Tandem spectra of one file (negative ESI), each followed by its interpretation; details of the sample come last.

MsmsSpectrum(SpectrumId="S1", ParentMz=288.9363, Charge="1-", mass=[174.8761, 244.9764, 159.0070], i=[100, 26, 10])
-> Likely inorganic or metal-containing ion. This scan alone may not settle the call. Observed at 9.7 min. Collision energy 35.

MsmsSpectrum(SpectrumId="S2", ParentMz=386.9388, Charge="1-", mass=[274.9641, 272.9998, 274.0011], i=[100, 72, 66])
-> Likely inorganic or metal-containing ion. This scan alone may not settle the call. Observed at 9.4 min. Collision energy 35.

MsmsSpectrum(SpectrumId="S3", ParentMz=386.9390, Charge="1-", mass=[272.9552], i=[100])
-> Likely inorganic or metal-containing ion. This scan alone may not settle the call. Observed at 9.7 min. Collision energy 35.

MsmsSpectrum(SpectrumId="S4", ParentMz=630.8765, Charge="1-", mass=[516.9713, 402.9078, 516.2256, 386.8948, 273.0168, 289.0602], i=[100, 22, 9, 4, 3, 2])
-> Likely inorganic or metal-containing ion. Observed at 9.6 min. Collision energy 35.

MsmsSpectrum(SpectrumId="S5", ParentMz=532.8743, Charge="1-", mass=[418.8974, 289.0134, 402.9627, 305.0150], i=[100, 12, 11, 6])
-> Likely inorganic or metal-containing ion. This scan alone may not settle the call. Observed at 9.5 min. Collision energy 35.

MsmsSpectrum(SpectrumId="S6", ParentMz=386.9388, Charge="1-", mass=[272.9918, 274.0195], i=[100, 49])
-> Likely inorganic or metal-containing ion. This scan alone may not settle the call. Observed at 9.4 min. Collision energy 35.

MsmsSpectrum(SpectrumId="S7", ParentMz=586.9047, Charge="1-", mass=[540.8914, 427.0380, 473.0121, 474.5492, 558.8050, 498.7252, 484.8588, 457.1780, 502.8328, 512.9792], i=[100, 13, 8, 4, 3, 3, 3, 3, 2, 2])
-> Likely inorganic or metal-containing ion. Observed at 9.6 min. Collision energy 35.

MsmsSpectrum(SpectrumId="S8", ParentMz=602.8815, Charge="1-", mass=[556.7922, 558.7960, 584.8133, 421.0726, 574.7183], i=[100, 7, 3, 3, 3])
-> Likely inorganic or metal-containing ion. Observed at 9.5 min. Collision energy 35.

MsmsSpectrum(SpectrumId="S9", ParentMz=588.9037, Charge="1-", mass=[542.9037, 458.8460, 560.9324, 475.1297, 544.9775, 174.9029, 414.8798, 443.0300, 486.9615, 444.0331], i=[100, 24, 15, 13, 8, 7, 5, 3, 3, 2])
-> Likely inorganic or metal-containing ion. Observed at 9.7 min. Collision energy 35.

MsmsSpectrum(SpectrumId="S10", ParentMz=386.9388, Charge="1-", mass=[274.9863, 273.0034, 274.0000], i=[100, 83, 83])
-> Likely inorganic or metal-containing ion. This scan alone may not settle the call. Observed at 9.4 min. Collision energy 35.

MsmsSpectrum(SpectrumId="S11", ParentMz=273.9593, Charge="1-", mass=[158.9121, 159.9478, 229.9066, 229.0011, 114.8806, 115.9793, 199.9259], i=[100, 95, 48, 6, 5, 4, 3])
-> Likely inorganic or metal-containing ion. Observed at 9.5 min. Collision energy 35.

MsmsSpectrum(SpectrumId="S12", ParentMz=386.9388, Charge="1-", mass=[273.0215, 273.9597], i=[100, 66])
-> Likely inorganic or metal-containing ion. This scan alone may not settle the call. Observed at 9.4 min. Collision energy 35.

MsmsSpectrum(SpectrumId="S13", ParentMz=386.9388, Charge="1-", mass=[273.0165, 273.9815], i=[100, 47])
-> Likely inorganic or metal-containing ion. This scan alone may not settle the call. Observed at 9.4 min. Collision energy 35.

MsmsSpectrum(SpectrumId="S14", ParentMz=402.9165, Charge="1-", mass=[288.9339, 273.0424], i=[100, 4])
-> Likely inorganic or metal-containing ion. This scan alone may not settle the call. Observed at 9.7 min. Collision energy 35.

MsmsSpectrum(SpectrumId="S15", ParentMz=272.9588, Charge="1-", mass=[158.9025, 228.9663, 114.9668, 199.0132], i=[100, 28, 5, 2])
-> Likely inorganic or metal-containing ion. Observed at 9.7 min. Collision energy 35.

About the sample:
Listed for the study as a whole: Petroselinum crispum, blank sample
Mass spectrometer: LTQ-FT (Thermo Fisher Scientific)
Sample: tissue: shoot; cultivar: Paramount; organism: Petroselinum crispum; treatment: cultivation shelf grown
Study: LC-MS analysis of parsley
